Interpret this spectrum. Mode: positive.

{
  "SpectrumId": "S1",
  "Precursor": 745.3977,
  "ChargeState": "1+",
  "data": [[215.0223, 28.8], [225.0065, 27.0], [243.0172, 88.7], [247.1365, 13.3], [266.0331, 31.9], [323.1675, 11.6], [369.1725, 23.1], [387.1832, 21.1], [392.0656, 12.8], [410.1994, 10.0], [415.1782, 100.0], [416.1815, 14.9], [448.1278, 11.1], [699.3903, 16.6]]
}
Tentative formulas, best first: C41H63O8P2+ (97% of fragment height). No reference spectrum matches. RT = 7.0 min

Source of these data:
Species: Alternaria
Instrument: Q Exactive
Method: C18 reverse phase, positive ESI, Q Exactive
Extract: ethyl acetate
Time: 3 weeks
Material: fungal culture extract
Project: Chemical and Genetic Fungal Diversity
